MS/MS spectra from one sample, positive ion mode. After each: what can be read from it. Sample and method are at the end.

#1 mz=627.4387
95.0900	538
189.0128	554
251.1582	703
253.2017	571
277.2112	549 [C16H30NaO2+]
301.1430	785
313.1798	653
325.2117	10000 [C20H30NaO2+]
326.2193	1882
339.1953	692
343.2074	697 [C25H27O+]
347.1959	1526 [C22H28NaO2+]
353.1181	538
395.2172	593
541.9946	681
624.0401	2014
625.3286	637
627.4365	1119 [precursor]
The ion is C40H60NaO4+. This scan alone may not settle the call. Observed at 419 s.

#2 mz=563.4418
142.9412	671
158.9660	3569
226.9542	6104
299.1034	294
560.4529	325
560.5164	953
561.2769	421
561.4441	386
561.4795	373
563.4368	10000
Tentative composition C36H60NaO3+. Another ion of the same compound would help confirm this. Observed at 586 s.

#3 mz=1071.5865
383.3282	1328 [C27H43O+]
441.3290	1295 [C24H50KO4+]
459.3431	10000
460.3466	4448
471.3429	2856
472.3450	1547
475.3321	1309
481.3002	2426
517.3534	1243
539.2995	3635
540.3031	2443
553.3121	1392
553.3744	3362
554.3734	1437
555.2715	1107
561.2844	1685
573.2775	4136
574.2810	1404
Tentative composition C54H96KO14S2+. Another ion of the same compound would help confirm this. Observed at 321 s.

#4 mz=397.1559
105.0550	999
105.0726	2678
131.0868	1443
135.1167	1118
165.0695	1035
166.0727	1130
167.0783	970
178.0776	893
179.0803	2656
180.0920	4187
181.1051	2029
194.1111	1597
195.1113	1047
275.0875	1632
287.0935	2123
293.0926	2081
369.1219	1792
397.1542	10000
C23H26O4P+; most likely C23H25O4P as [M+H]+. No structure assigned. Observed at 428 s.

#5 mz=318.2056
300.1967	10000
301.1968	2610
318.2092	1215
Neutral losses: H2O to 300.1967. Candidate ion formulas, none certain: C19H28NO3+ (49% of fragment height). If right, neutral C19H27NO3, [M+H]+. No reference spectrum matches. Observed at 231 s.

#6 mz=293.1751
109.1042	1920
123.0795	2461 [C8H11O+]
131.0842	1829 [C10H11+]
133.1010	1768 [C10H13+]
145.1013	2893 [C11H13+]
155.0877	1945
159.1176	1737 [C12H15+]
171.1193	3572
173.0950	4175 [C12H13O+]
173.1363	1798
187.1484	3669 [C14H19+]
201.1631	3621 [C15H21+ loss of C2H4O4]
211.1477	4150 [C16H19+ loss of CH6O4]
212.1507	1816
229.1587	10000 [C16H21O+ loss of CH2O2 + H2O]
230.1626	1957
247.1720	7705
248.1697	1914
C17H25O4+; most likely C17H24O4 as [M+H]+. No structure assigned. Observed at 249 s.

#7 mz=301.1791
95.0890	2013
109.1013	4641 [C8H13+]
119.0881	1527
131.0865	10000 [C10H11+]
133.0660	4695 [C9H9O+]
133.1036	1636
143.0858	2634 [C11H11+]
145.1041	4290
147.0823	1355
155.0799	2251
171.1188	1986
173.1334	2218 [C13H17+]
185.0988	1360
185.1309	1344 [C14H17+]
187.1449	2051
255.1706	4312
256.1820	2115
301.1805	5962 [precursor]
Tentative composition C19H25O3+. This scan alone may not settle the call. Observed at 319 s.

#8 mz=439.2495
95.0827	2313
119.0853	4668 [C9H11+]
131.0869	2581
133.0994	2927
145.1026	6655
147.1191	3442 [C8H19S+]
157.1003	3032 [C12H13+]
159.1177	4985 [C12H15+]
161.1323	4556 [C12H17+]
185.1308	2341 [C14H17+]
199.1501	3640 [C12H23S+]
213.1651	5112
313.1482	2834 [C16H25O4S+]
327.1610	2222 [C17H27O4S+]
341.2814	6416 [C24H37O+ loss of H2O4S]
342.2778	2412
421.2368	10000 [C24H37O4S+ loss of H2O]
422.2479	2883
C24H39O5S+; most likely C24H42O7S as [M+H-2H2O]+. No structure assigned. Likely class: Steroids and steroid derivatives. Observed at 248 s.
Candidates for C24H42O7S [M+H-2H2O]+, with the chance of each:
Petromyzonol sulfate, CC(CCCOS(=O)(=O)O)C1CCC2C3C(O)CC4CC(O)CCC4(C)C3CC(O)C12C, p=0.47
CC(CCCO)C1CCC2C3C(O)CC4CC(OS(=O)(=O)O)CCC4(C)C3CC(O)C12C (in silico), p=0.03
none of these, p=0.50

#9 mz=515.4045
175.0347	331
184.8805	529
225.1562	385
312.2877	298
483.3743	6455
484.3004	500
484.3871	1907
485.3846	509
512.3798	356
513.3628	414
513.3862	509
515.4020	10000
Candidate ion formulas, none certain: C28H55N2O6+ (72% of fragment height). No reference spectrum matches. Observed at 556 s.

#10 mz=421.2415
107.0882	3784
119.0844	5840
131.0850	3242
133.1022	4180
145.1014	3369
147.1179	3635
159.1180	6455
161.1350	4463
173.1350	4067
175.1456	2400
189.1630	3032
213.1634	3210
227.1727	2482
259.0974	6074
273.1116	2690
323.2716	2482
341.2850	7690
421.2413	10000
Neutral losses: SO3 to 341.2850. Low-mass fragments fit 145.1014 C11H13+. No formula scored well. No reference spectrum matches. Observed at 237 s.

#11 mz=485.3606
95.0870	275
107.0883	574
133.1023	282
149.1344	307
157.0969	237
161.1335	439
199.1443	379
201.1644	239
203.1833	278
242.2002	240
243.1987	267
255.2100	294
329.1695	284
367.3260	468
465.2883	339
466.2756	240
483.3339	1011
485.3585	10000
Tentative composition C31H49O4+. Observed at 375 s.

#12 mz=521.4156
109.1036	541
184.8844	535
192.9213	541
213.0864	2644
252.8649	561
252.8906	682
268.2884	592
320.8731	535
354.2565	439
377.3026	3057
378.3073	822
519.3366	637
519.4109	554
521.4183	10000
Candidate ion formulas, none certain: C27H57N2O7+ (43% of fragment height). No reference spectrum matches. Observed at 522 s.

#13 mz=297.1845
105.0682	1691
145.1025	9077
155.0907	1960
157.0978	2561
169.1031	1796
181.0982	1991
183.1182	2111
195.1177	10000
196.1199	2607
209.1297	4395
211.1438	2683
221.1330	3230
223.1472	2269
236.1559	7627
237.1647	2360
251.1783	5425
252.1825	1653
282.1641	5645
Neutral losses: CH2O2 to 251.1783, C2H4O2 to 237.1647. No formula scored well. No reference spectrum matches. Observed at 276 s.

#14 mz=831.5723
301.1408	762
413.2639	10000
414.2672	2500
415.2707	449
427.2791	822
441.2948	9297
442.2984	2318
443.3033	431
Tentatively the lipid PC 38:5 (C46H82NO8P, [M+Na]+). The selected precursor is its M+1 isotope peak. Observed at 500 s.

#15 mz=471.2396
107.0873	2169
119.0854	3818 [C9H11+]
143.0851	2133 [C11H11+]
145.1004	2024 [C11H13+]
159.1151	2871 [C12H15+]
171.1191	2161 [C10H19S+]
185.1325	2048 [C14H17+]
211.1449	2654
213.1639	2177 [C16H21+]
227.1788	2253 [C17H23+]
229.1594	10000
337.2505	4187
355.2610	9312
373.2756	3052 [C24H37O3+ loss of H2O4S]
393.2136	2595
435.2188	6777 [C24H35O5S+ loss of 2 H2O]
453.2219	2959
471.2394	2024 [precursor]
Tentative composition C24H39O7S+. Likely class: Steroids and steroid derivatives. Observed at 248 s.

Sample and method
Source given for the study: animalia
MS platform: maXis
Preparation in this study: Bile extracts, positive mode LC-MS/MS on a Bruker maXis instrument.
Method: positive mode LC-MS/MS, maXis
Material: bile
Project: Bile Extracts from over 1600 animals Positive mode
